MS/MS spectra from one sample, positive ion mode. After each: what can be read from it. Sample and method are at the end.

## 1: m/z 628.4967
107.0599/136  113.1317/110 [C8H17+]  115.0546/254 [C9H7+]  123.0564/161  123.1169/187 [C9H15+]  125.0927/159  133.0849/999 [C6H13O3+]  138.0863/114  155.0481/213 [C11H7O+]  165.1262/111 [C11H17O+]
173.1242/204  177.1109/154 [C8H17O4+]  226.0822/170 [C11H14O5+•]  242.0724/122  271.0780/102  291.2374/144  296.2296/163  385.1762/137
Assignment: Tentative composition C32H70NO10+. (p = 0.58). Retention time: 21.5 min.
Chance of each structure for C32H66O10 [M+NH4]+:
CCCCCCCCCCCCCCOCCOCCOCCOCCOCCOCCOCCOCCOCCO 0.48
other 0.52

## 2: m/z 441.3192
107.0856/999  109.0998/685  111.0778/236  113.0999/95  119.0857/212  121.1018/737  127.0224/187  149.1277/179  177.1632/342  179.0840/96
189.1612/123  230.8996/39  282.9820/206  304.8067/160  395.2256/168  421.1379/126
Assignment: Small ions: 119.0857 C9H11+, 107.0856 C8H11+. Retention time: 21.9 min.

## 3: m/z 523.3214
104.0980/871  107.0817/440  117.0707/180  163.1468/403 [C12H19+]  165.1607/513  177.1603/110  181.0434/258  185.1026/315  237.0454/157  259.1073/379
265.2558/111  287.9430/165  381.2934/999 [C21H42NaO4+]  384.2921/107  403.2833/242 [C25H39O4+]  423.3384/120  463.3283/218  464.3492/137
Assignment: [M+Na]+ of C27H48O8; a weak lead is 2,3-diacetyloxypropyl 10-acetyloxyoctadecanoate, CCCCCCCCC(CCCCCCCCC(=O)OCC(COC(C)=O)OC(C)=O)OC(C)=O or something close to it. Another ion of the same compound would help confirm this. (p = 0.51). Retention time: 21.9 min.

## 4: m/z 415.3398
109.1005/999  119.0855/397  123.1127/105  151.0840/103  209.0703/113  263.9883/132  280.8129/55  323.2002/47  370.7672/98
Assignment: Formula candidates: C24H47O5+ (42% of fragment height). If right, neutral C24H46O5, [M+H]+. If C24H47O5+: main product ions: 119.0855 C9H11+, 109.1005 C8H13+. Retention time: 22.2 min.

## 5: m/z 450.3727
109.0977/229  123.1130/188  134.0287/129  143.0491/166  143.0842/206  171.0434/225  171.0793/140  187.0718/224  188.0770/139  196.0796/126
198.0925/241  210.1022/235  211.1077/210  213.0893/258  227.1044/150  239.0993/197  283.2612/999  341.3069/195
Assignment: Small ions: 143.0842 C11H11+. Retention time: 22.2 min.

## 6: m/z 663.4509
102.0379/115  129.1006/73  160.0741/70  216.1375/65  221.1263/160  279.1104/123  293.1393/65  325.1158/100  327.0755/148 [C18H16O4P+]  345.1032/115
383.1400/156 [C22H24O4P+]  434.3088/63  439.2027/446 [C26H32O4P+]  451.2916/73 [C26H44O4P+]  495.2642/999 [C30H40O4P+]  504.3292/61  510.1892/96  551.3198/150
Assignment: Ion C42H64O4P+, likely [M+H]+ of C42H63O4P; structure open. (p = 0.85). Retention time: 22.5 min.
Chance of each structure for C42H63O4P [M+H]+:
Tris(2,4-di-tert-butylphenyl)phosphate, CC(C)(C)c1ccc(OP(=O)(Oc2ccc(C(C)(C)C)cc2C(C)(C)C)Oc2ccc(C(C)(C)C)cc2C(C)(C)C)c(C(C)(C)C)c1 0.31
tris(2,5-ditert-butylphenyl) phosphate, CC(C)(C)c1ccc(C(C)(C)C)c(OP(=O)(Oc2cc(C(C)(C)C)ccc2C(C)(C)C)Oc2cc(C(C)(C)C)ccc2C(C)(C)C)c1 0.03
tris(2,6-ditert-butylphenyl) phosphate, CC(C)(C)c1cccc(C(C)(C)C)c1OP(=O)(Oc1c(C(C)(C)C)cccc1C(C)(C)C)Oc1c(C(C)(C)C)cccc1C(C)(C)C 0.03
other 0.63

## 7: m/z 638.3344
109.1002/223 [C8H13+]  120.0791/202  121.0992/221  149.1280/185  159.0761/180  163.1111/290 [C11H15O+]  175.0116/368  193.0422/382  215.1365/198  223.0522/999
271.2043/244 [C19H27O+]  277.0388/234  279.1151/295 [C22H15+]  397.0592/346 [C17H19O7P2+]  435.3170/207  453.1228/346 [C21H27O7P2+]  509.1839/921 [C25H35O7P2+]  621.3052/258 [C33H51O7P2+]
Assignment: Tentative composition C33H54NO7P2+. This scan alone may not settle the call. (p = 0.86). Retention time: 22.6 min.

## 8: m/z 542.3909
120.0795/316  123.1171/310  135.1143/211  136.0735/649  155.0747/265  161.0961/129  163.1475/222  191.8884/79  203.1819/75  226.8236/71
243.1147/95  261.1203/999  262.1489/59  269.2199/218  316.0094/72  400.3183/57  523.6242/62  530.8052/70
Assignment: Small ions: 163.1475 C12H19+, 123.1171 C9H15+. Retention time: 22.8 min.

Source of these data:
Organism listed for the study: Environmental
MS platform: Agilent 6545 LC/Q-TOF
Sample: treatment: CortisoneAcetate; medium: GAM medium
Study: Drug metabolism by the human gut microbiome
Keywords: Human microbiome, drug metabolism
